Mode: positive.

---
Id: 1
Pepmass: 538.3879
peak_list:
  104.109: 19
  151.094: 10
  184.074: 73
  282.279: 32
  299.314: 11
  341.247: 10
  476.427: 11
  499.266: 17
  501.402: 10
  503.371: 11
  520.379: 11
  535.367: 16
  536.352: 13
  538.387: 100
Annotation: Likely formula C27H56NO7P ([M+H]+, ion C27H57NO7P+). Eluted at 547 s.

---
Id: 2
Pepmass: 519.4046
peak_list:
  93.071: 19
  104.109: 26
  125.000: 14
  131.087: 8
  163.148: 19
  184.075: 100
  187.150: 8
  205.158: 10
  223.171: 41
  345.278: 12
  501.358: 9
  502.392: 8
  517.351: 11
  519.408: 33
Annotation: By mass alone: 163.148 C12H19+, 93.071 C7H9+. Eluted at 548 s.

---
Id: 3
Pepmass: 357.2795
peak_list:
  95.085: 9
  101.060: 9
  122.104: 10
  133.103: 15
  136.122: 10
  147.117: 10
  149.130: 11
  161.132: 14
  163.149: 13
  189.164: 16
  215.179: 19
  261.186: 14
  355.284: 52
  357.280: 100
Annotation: The ion is C24H37O2+. Eluted at 548 s.

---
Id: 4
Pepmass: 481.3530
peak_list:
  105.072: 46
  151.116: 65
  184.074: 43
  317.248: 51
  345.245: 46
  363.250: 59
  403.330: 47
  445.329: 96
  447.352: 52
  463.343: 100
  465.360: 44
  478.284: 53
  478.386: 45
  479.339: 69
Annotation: Neutral losses: H2O to 463.343. Eluted at 548 s.

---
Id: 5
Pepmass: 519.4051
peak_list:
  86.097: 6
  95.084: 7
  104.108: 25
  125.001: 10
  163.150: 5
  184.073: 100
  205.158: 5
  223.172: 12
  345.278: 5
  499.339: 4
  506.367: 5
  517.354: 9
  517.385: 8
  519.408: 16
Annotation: By mass alone: 104.108 C5H14NO+, 86.097 C5H12N+. Eluted at 549 s.

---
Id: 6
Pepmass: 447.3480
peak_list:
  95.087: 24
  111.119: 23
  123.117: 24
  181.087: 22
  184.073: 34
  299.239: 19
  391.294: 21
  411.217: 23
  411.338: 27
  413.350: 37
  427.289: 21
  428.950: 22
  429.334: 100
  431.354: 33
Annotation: By mass alone: 123.117 C9H15+, 95.087 C7H11+. Eluted at 551 s.

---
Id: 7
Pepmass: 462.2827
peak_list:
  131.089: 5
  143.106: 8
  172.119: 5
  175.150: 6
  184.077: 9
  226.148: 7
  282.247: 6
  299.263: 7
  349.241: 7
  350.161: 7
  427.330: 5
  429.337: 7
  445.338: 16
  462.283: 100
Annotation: By mass alone: 172.119 C6H14N5O+. Eluted at 552 s.

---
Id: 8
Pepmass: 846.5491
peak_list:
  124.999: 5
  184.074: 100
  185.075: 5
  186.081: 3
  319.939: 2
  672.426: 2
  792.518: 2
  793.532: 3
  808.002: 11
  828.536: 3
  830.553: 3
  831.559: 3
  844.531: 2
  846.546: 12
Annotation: Best ion formula, uncertain: C44H81NO12P+. Eluted at 553 s.
Fragment ions: 846.546 = C44H81NO12P+ precursor; 184.074 = C5H15NO4P+

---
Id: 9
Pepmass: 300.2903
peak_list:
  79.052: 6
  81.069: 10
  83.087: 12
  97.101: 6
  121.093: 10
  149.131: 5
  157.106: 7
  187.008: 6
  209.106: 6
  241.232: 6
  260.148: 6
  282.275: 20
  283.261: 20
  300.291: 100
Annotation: The ion is C18H38NO2+. Eluted at 553 s.

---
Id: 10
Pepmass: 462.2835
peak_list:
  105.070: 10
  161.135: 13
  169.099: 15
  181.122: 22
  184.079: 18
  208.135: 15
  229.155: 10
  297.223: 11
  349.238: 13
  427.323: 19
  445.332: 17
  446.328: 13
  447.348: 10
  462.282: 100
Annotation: Best ion formula, uncertain: C24H41NNaO6+. Eluted at 554 s.

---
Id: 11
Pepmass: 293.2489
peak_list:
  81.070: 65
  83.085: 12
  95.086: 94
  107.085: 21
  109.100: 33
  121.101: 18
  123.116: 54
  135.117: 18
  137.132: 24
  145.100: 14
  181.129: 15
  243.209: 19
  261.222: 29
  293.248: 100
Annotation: The ion is C19H33O2+. This scan alone may not settle the call. Eluted at 555 s.
Fragment ions: 293.248 = C19H33O2+ precursor; 261.222 = C18H29O+; 135.117 = C10H15+; 107.085 = C8H11+; 95.086 = C7H11+; 83.085 = C6H11+; 81.070 = C6H9+

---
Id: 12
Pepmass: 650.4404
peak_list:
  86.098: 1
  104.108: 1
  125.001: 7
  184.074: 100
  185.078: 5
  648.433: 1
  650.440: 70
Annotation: A weak lead: PC 25:1;O, C33H64NO9P, [M+H]+. Eluted at 555 s.
Fragment ions: 650.440 = C33H65NO9P+ precursor; 184.074 = C5H15NO4P+; 125.001 = C2H6O4P+

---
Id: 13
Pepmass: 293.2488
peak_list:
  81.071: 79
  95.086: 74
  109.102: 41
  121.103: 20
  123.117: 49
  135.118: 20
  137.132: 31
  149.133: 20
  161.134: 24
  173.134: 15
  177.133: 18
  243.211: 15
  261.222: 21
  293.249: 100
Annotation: A weak lead: FA 18:3 methyl ester, C19H32O2, [M+H]+. Eluted at 557 s.
Fragment ions: 293.249 = C19H33O2+ precursor; 261.222 = C18H29O+; 243.211 = C18H27+; 149.133 = C11H17+; 135.118 = C10H15+; 123.117 = C9H15+; 109.102 = C8H13+; 95.086 = C7H11+; 81.071 = C6H9+

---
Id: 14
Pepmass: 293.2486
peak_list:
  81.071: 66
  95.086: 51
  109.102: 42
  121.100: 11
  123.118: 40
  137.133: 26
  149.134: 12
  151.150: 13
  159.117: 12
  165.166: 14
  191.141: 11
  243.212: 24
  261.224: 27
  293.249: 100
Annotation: A weak lead: FA 18:3 methyl ester, C19H32O2, [M+H]+. Eluted at 558 s.
Fragment ions: 293.249 = C19H33O2+ precursor; 261.224 = C18H29O+; 243.212 = C18H27+; 159.117 = C12H15+; 151.150 = C11H19+; 137.133 = C10H17+; 123.118 = C9H15+; 109.102 = C8H13+; 95.086 = C7H11+; 81.071 = C6H9+

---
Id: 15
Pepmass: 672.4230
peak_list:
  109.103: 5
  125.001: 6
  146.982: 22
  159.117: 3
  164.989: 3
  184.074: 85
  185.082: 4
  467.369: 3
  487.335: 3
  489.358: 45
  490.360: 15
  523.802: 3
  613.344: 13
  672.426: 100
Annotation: Best ion formula, uncertain: C33H64NNaO9P+. Eluted at 558 s.
Fragment ions: 672.426 = C33H64NNaO9P+ precursor; 185.082 = C9H13O4+; 146.982 = C2H5NaO4P+

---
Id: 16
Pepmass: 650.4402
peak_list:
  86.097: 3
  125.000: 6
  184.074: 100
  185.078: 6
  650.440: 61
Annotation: A weak lead: PC 25:1;O, C33H64NO9P, [M+H]+. Eluted at 559 s.
Fragment ions: 650.440 = C33H65NO9P+ precursor; 184.074 = C5H15NO4P+; 125.000 = C2H6O4P+

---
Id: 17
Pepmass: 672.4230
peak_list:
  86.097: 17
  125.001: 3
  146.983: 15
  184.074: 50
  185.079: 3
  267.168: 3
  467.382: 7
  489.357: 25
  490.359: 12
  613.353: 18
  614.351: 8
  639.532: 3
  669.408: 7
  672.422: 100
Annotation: Best ion formula, uncertain: C33H64NNaO9P+. Eluted at 559 s.
Fragment ions: 672.422 = C33H64NNaO9P+ precursor; 613.353 = C30H55NaO9P+; 146.983 = C2H5NaO4P+; 86.097 = C5H12N+

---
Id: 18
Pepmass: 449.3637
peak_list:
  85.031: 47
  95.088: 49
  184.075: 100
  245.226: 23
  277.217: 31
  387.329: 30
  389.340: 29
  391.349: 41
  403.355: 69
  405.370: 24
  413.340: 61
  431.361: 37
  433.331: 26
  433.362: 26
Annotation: No confident match or formula. Eluted at 560 s.

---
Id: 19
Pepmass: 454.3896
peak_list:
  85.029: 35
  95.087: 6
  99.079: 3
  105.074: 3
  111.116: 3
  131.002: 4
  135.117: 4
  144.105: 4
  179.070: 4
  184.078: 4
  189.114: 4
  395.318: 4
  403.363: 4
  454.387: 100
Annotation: Neutral losses: C3H9N to 395.318. Tentative formulas, best first: C27H52NO4+ 0.66. Top candidate: [M+H]+ of C27H51NO4. Assuming C27H52NO4+: main product ions: 395.318 C24H43O4+, 189.114 C9H17O4+, 179.070 C10H11O3+, 135.117 C10H15+, 95.087 C7H11+, 85.029 C4H5O2+. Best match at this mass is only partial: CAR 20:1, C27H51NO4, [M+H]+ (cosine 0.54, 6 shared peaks). Eluted at 561 s.

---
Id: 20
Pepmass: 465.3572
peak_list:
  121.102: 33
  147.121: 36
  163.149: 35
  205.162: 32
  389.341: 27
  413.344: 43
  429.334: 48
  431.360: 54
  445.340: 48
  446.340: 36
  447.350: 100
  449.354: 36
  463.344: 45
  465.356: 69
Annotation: Neutral losses: H2O to 447.350. By mass alone: 163.149 C12H19+, 121.102 C9H13+. Eluted at 562 s.

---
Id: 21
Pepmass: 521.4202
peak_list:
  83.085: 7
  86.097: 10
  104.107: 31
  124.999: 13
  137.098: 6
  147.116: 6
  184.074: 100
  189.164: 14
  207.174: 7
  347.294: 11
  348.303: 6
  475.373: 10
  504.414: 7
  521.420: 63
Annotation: By mass alone: 104.107 C5H14NO+, 86.097 C5H12N+, 83.085 C6H11+. Eluted at 562 s.

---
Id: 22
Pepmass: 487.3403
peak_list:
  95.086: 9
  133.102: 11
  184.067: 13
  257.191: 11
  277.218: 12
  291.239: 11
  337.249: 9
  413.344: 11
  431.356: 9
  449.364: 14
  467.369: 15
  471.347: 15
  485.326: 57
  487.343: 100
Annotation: Best ion formula, uncertain: C30H47O5+. This scan alone may not settle the call. Eluted at 563 s.

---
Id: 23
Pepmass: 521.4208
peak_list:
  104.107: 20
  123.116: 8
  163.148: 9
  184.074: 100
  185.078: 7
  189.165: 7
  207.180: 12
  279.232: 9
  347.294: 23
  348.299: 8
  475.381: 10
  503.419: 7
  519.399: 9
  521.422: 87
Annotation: Neutral losses: C2H6O to 475.381. By mass alone: 104.107 C5H14NO+. Eluted at 563 s.

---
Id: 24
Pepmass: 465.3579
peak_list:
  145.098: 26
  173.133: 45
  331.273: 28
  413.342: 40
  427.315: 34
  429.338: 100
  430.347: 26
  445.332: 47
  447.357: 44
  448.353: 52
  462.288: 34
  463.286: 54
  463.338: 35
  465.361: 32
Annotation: Best ion formula, uncertain: C28H49O5+. Eluted at 563 s.

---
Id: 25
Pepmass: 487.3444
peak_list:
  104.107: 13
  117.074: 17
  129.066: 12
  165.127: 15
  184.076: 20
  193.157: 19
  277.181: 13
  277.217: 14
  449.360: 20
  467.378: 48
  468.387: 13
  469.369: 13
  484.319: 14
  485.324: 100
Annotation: By mass alone: 129.066 C5H9N2O2+, 104.107 C5H14NO+. Eluted at 564 s.

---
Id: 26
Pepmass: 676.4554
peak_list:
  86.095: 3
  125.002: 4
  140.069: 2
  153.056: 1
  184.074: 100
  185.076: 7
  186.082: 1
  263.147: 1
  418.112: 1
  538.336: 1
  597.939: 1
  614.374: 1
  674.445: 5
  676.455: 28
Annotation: Likely formula C35H66NO9P ([M+H]+, ion C35H67NO9P+). Likely class: Glycerophospholipids. Eluted at 564 s.
Fragment ions: 676.455 = C35H67NO9P+ precursor; 184.074 = C5H15NO4P+

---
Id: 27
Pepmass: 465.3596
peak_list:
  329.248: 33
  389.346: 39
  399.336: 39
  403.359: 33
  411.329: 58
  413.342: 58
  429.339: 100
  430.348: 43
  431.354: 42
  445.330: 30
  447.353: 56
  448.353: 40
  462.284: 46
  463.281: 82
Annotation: Best ion formula, uncertain: C28H49O5+. Eluted at 565 s.

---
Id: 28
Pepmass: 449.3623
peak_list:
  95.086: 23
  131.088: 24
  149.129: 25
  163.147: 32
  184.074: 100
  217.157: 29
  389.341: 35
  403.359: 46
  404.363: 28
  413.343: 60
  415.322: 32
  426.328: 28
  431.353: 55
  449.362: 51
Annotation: Neutral losses: H2O to 431.353, 2 H2O to 413.343, CH2O2 to 403.359, C2H4O2 to 389.341. By mass alone: 149.129 C6H17N2O2+, 95.086 C7H11+. Eluted at 565 s.

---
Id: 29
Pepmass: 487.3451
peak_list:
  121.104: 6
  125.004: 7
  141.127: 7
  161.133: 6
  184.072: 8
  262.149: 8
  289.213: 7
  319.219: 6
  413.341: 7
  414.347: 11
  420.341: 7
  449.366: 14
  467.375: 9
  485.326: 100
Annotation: Best ion formula, uncertain: C30H47O5+. This scan alone may not settle the call. Eluted at 565 s.

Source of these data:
Organism: Homo sapiens
Instrument: maXis 4G
Preparation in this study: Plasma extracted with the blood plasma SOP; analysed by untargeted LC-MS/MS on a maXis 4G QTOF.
Material: blood plasma
Clinical group: healthy
Dataset: Nobel twin study blood plasma
